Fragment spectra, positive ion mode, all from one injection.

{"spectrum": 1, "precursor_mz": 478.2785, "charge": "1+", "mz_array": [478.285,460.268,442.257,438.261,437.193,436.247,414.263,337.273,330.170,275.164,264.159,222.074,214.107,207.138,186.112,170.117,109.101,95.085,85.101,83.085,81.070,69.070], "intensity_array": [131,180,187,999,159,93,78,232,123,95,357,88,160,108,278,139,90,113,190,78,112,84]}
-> C26H40NO7+; most likely C26H39NO7 as [M+H]+. No structure assigned. A better scan would help confirm this. Eluted at 6.3 min.
Annotated peaks: 69.070 = C5H9+; 81.070 = C6H9+; 83.085 = C6H11+; 85.101 = C6H13+; 95.085 = C7H11+; 109.101 = C8H13+; 170.117 = C9H16NO2+; 186.112 = C9H16NO3+; 207.138 = C13H19O2+; 214.107 = C10H16NO4+; 264.159 = C15H22NO3+; 275.164 = C17H23O3+; 330.170 = C19H24NO4+; 337.273 = C21H37O3+; 414.263 = C25H36NO4+ (loss of CH2O2 + H2O); 438.261 = C24H38O7+•; 442.257 = C26H36NO5+ (loss of 2 H2O); 460.268 = C26H38NO6+ (loss of H2O)

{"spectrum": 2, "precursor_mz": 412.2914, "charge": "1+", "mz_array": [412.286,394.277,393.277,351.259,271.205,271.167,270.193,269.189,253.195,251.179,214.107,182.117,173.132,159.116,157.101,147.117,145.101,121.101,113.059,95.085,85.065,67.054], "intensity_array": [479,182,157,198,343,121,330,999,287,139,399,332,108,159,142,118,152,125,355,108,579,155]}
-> Ion formula probably C27H39O3+. What was isolated is the M+1 isotope of that ion. Eluted at 6.3 min.

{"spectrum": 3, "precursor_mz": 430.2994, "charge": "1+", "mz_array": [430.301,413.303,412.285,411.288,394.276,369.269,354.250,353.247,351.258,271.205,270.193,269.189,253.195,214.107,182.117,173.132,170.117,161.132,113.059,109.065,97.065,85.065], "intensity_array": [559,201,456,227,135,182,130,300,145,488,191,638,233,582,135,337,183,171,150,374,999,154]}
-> Small ions: 173.132 C13H17+, 170.117 C9H16NO2+, 161.132 C12H17+, 113.059 C6H9O2+, 109.065 C7H9O+, 97.065 C6H9O+, 85.065 C5H9O+. No confident formula. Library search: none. Eluted at 6.3 min.

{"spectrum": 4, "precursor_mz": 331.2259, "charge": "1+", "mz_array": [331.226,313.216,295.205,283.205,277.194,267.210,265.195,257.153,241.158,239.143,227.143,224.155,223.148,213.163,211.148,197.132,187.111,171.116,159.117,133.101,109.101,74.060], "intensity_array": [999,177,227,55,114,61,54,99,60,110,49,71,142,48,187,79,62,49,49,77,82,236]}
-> The ion is C21H31O3+. Eluted at 6.3 min.
Annotated peaks: 109.101 = C8H13+; 133.101 = C10H13+; 159.117 = C12H15+; 171.116 = C13H15+; 187.111 = C13H15O+; 197.132 = C15H17+; 211.148 = C16H19+; 213.163 = C16H21+; 224.155 = C17H20+•; 227.143 = C16H19O+; 241.158 = C17H21O+ (loss of C4H10O2); 257.153 = C17H21O2+ (loss of C4H10O); 265.195 = C20H25+ (loss of CH6O3); 267.210 = C20H27+ (loss of CH2O2 + H2O); 277.194 = C21H25+ (loss of 3 H2O); 283.205 = C20H27O+ (loss of CH4O2); 295.205 = C21H27O+ (loss of 2 H2O); 313.216 = C21H29O2+ (loss of H2O); 331.226 = C21H31O3+ (precursor)
Structure candidates for C21H30O3 [M+H]+, most likely first: Bezisterim, C#CC1(O)CCC2C3C(O)C=C4CC(O)CCC4(C)C3CCC21C: 12%; CC=C(C)C1C(C)=CC2C(O)CCC(C)C2C1=CC=CCC(=O)O: 7%; none of these: 81%

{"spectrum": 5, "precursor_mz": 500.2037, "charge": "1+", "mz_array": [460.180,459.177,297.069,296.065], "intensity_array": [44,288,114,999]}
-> Ion formula probably C28H31NNaO6+. This ion alone may not settle the call. Eluted at 6.3 min.
Annotated peaks: 296.065 = C15H13NaO5+•; 459.177 = C26H28NaO6+ (loss of C2H3N)

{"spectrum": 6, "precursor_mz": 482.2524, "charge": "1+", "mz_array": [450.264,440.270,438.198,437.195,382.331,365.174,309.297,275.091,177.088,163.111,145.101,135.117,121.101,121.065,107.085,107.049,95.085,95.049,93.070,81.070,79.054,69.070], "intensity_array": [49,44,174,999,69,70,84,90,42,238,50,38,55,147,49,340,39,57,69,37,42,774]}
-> Ion formula probably C28H36NO6+. Eluted at 6.3 min.
Annotated peaks: 69.070 = C5H9+; 79.054 = C6H7+; 93.070 = C7H9+; 95.049 = C6H7O+; 107.049 = C7H7O+; 107.085 = C8H11+; 121.065 = C8H9O+; 121.101 = C9H13+; 145.101 = C11H13+; 163.111 = C11H15O+; 275.091 = C15H15O5+; 365.174 = C23H25O4+; 437.195 = C26H29O6+ (loss of C2H7N)

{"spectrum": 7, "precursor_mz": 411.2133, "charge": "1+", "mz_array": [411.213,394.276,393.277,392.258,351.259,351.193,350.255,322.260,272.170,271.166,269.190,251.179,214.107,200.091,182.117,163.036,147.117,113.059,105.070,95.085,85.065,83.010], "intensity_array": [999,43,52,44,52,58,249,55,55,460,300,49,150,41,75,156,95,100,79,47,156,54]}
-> C23H32NaO5+; most likely C23H32O5 as [M+Na]+. No structure assigned. A better scan would help confirm this. Eluted at 6.3 min.
Annotated peaks: 83.010 = C2H4NaO2+; 85.065 = C5H9O+; 95.085 = C7H11+; 105.070 = C8H9+; 113.059 = C6H9O2+; 147.117 = C11H15+; 163.036 = C7H8NaO3+; 251.179 = C19H23+; 269.190 = C19H25O+; 271.166 = C16H24NaO2+; 351.193 = C21H28NaO3+ (loss of C2H4O2); 411.213 = C23H32NaO5+ (precursor)

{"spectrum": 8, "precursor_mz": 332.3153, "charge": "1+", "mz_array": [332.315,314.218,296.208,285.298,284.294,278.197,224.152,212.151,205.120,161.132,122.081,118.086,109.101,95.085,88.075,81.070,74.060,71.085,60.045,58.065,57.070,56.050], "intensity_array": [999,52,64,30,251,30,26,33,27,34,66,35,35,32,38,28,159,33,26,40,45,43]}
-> Ion formula probably C19H42NO3+. Eluted at 6.3 min.
Annotated peaks: 56.050 = C3H6N+; 57.070 = C4H9+; 58.065 = C3H8N+; 60.045 = C2H6NO+; 71.085 = C5H11+; 74.060 = C3H8NO+; 81.070 = C6H9+; 88.075 = C4H10NO+; 95.085 = C7H11+; 109.101 = C8H13+; 118.086 = C5H12NO2+; 122.081 = C4H12NO3+; 161.132 = C12H17+; 284.294 = C18H38NO+ (loss of CH4O2); 332.315 = C19H42NO3+ (precursor)
Structure candidates for C19H42NO3 [M]+, most likely first: CCCCCCCCCCCCCCC[N+](O)(CCO)CCO (in silico): 14%; none of these: 86%

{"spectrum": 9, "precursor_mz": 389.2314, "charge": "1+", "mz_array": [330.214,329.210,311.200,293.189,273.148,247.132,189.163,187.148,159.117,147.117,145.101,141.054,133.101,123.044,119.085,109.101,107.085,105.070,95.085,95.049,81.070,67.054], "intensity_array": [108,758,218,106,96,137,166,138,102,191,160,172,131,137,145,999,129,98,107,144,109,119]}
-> C23H33O5+; most likely C23H32O5 as [M+H]+. No structure assigned. Eluted at 6.3 min.
Annotated peaks: 67.054 = C5H7+; 81.070 = C6H9+; 95.049 = C6H7O+; 95.085 = C7H11+; 105.070 = C8H9+; 107.085 = C8H11+; 109.101 = C8H13+; 119.085 = C9H11+; 123.044 = C7H7O2+; 133.101 = C10H13+; 141.054 = C7H9O3+; 145.101 = C11H13+; 147.117 = C11H15+; 159.117 = C12H15+; 187.148 = C14H19+; 189.163 = C14H21+; 247.132 = C15H19O3+; 273.148 = C17H21O3+; 293.189 = C21H25O+ (loss of C2H8O4); 311.200 = C21H27O2+ (loss of C2H6O3); 329.210 = C21H29O3+ (loss of C2H4O2)
Structure candidates for C23H32O5 [M+H]+, most likely first: Tricycloalternarene b, CC(=O)OCC(C)=CCCC(C)C1=CCC2(C)OC3=C(CC12)C(=O)C(O)CC3: 11%; CC(=O)OC(C)(C)C=CCC(C)C1=CCC2(C)OC3=C(CC12)C(=O)C(O)CC3 (in silico): 4%; CC(=O)OCC(C)=CCCC(C)C1=CCC2(C)OC3=C(CC12)C(=O)CCC3O (in silico): 4%; none of these: 81%

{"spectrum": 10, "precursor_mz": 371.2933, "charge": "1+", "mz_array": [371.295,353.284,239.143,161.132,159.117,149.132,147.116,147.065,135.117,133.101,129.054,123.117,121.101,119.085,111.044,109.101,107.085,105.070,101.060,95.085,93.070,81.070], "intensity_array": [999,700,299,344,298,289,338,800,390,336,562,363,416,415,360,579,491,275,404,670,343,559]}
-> The ion is C25H39O2+. Eluted at 6.4 min.
Annotated peaks: 81.070 = C6H9+; 93.070 = C7H9+; 95.085 = C7H11+; 101.060 = C5H9O2+; 105.070 = C8H9+; 107.085 = C8H11+; 109.101 = C8H13+; 111.044 = C6H7O2+; 119.085 = C9H11+; 121.101 = C9H13+; 123.117 = C9H15+; 133.101 = C10H13+; 135.117 = C10H15+; 147.116 = C11H15+; 149.132 = C11H17+; 159.117 = C12H15+; 161.132 = C12H17+; 353.284 = C25H37O+ (loss of H2O); 371.295 = C25H39O2+ (precursor)

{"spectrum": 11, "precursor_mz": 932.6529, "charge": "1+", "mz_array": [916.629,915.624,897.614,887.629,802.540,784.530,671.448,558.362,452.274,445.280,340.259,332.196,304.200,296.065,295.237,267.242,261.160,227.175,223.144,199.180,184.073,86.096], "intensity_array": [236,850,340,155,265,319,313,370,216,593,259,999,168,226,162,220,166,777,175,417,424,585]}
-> Losses from the precursor: H2O + NH3 to 897.614. Small ions: 86.096 C5H12N+. No confident formula. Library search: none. Eluted at 6.4 min.

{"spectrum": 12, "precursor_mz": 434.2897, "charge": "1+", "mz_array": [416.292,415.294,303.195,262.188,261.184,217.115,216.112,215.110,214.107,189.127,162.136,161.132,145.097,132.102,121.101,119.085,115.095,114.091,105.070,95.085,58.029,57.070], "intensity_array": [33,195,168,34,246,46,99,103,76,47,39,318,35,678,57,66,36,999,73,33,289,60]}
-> Ion formula probably C25H40NO5+. A better scan would help confirm this. Eluted at 6.4 min.
Annotated peaks: 57.070 = C4H9+; 105.070 = C8H9+; 119.085 = C9H11+; 121.101 = C9H13+; 161.132 = C12H17+; 189.127 = C13H17O+; 214.107 = C10H16NO4+; 261.184 = C17H25O2+; 303.195 = C19H27O3+

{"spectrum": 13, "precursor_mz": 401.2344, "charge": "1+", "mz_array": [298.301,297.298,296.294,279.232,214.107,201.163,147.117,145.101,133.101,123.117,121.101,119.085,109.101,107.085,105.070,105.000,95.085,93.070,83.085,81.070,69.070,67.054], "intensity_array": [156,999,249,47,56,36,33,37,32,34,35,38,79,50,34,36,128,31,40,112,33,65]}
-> Small ions: 109.101 C8H13+, 107.085 C8H11+, 95.085 C7H11+, 81.070 C6H9+, 67.054 C5H7+. No confident formula. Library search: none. Eluted at 6.4 min.

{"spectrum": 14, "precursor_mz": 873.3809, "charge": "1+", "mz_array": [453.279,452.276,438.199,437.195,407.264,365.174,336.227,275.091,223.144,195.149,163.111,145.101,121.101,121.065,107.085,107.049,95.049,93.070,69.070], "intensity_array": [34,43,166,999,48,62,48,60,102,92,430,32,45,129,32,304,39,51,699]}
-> Possibly a dimer of the ion at 437.195. Small ions: 163.111 C11H15O+, 121.065 C8H9O+, 107.049 C7H7O+, 93.070 C7H9+, 69.070 C5H9+. No confident formula. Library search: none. Eluted at 6.4 min.

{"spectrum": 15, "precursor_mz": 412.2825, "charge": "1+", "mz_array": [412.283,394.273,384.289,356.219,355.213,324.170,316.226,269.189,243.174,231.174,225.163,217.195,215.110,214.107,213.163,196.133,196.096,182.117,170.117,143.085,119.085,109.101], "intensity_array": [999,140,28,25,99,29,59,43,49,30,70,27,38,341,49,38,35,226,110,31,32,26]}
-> The ion is C26H38NO3+. Likely class: Prenol lipids. Eluted at 6.4 min.
Annotated peaks: 109.101 = C8H13+; 119.085 = C9H11+; 143.085 = C11H11+; 170.117 = C9H16NO2+; 182.117 = C10H16NO2+; 196.096 = C10H14NO3+; 196.133 = C11H18NO2+; 213.163 = C16H21+; 217.195 = C16H25+; 225.163 = C17H21+; 231.174 = C16H23O+; 243.174 = C17H23O+; 269.189 = C19H25O+; 316.226 = C20H30NO2+ (loss of C6H8O); 355.213 = C22H29NO3+•; 384.289 = C25H38NO2+ (loss of CO); 394.273 = C26H36NO2+ (loss of H2O); 412.283 = C26H38NO3+ (precursor)

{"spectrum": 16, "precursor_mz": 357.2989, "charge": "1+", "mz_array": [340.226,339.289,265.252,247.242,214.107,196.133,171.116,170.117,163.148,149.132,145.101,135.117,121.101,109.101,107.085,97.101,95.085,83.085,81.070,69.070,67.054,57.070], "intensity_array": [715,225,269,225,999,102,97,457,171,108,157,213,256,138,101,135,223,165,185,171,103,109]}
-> The ion is C21H41O4+. Likely class: Glycerolipids. Eluted at 6.4 min.
Annotated peaks: 57.070 = C4H9+; 67.054 = C5H7+; 69.070 = C5H9+; 81.070 = C6H9+; 83.085 = C6H11+; 95.085 = C7H11+; 97.101 = C7H13+; 107.085 = C8H11+; 109.101 = C8H13+; 121.101 = C9H13+; 135.117 = C10H15+; 145.101 = C11H13+; 149.132 = C11H17+; 163.148 = C12H19+; 171.116 = C13H15+; 247.242 = C18H31+; 265.252 = C18H33O+ (loss of C3H8O3); 339.289 = C21H39O3+ (loss of H2O)

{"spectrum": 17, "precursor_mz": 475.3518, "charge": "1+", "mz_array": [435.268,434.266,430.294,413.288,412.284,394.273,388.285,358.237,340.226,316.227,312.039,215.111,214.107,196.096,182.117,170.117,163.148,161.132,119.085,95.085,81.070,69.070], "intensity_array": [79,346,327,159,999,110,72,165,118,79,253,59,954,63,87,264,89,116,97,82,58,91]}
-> Losses from the precursor: C2H7N to 430.294. Small ions: 170.117 C9H16NO2+, 163.148 C12H19+, 161.132 C12H17+, 119.085 C9H11+, 95.085 C7H11+, 81.070 C6H9+, 69.070 C5H9+. No confident formula. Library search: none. Eluted at 6.4 min.

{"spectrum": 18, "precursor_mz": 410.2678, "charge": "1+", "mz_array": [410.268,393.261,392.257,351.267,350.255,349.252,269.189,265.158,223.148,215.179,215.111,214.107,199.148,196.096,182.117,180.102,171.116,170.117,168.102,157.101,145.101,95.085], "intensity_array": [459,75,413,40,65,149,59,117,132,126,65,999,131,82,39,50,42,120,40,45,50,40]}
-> Losses from the precursor: H2O to 392.257. Small ions: 170.117 C9H16NO2+, 145.101 C11H13+. No confident formula. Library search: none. Eluted at 6.4 min.

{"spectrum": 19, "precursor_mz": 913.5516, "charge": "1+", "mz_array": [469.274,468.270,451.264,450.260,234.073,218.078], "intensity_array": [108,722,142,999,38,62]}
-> Ion formula probably C52H78N2NaO10+. Eluted at 6.4 min.
Annotated peaks: 218.078 = C10H13NNaO3+; 450.260 = C26H37NNaO4+; 468.270 = C26H39NNaO5+

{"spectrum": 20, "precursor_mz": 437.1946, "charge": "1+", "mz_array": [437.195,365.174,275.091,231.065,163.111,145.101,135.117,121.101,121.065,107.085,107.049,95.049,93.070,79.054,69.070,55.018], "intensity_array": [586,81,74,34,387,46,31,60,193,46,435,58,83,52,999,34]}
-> Ion formula probably C26H29O6+. Eluted at 6.4 min.
Annotated peaks: 69.070 = C5H9+; 79.054 = C6H7+; 93.070 = C7H9+; 95.049 = C6H7O+; 107.049 = C7H7O+; 107.085 = C8H11+; 121.065 = C8H9O+; 121.101 = C9H13+; 145.101 = C11H13+; 163.111 = C11H15O+; 275.091 = C15H15O5+; 365.174 = C23H25O4+ (loss of C3H4O2); 437.195 = C26H29O6+ (precursor)

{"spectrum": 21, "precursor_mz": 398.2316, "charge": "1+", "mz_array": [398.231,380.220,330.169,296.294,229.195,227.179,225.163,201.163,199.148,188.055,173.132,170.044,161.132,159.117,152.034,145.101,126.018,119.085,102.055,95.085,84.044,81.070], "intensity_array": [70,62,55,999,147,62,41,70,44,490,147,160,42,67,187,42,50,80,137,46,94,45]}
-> C24H32NO4+; most likely C24H31NO4 as [M+H]+. No structure assigned. Much of the strong signal is not assigned to this ion. Eluted at 6.4 min.

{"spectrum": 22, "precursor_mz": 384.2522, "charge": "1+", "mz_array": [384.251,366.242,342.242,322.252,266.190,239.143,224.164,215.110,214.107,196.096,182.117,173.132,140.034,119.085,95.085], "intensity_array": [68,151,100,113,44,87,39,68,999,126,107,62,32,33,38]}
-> Ion formula probably C24H34NO3+. Much of the strong signal is not assigned to this ion. Eluted at 6.4 min.

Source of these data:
Source: Alternaria
Mass spectrometer: Q Exactive
Preparation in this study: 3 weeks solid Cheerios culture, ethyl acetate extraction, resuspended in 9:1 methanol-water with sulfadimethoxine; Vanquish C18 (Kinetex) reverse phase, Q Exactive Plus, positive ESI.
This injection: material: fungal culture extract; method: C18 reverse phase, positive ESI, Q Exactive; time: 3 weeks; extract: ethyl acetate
Project: Chemical and Genetic Fungal Diversity
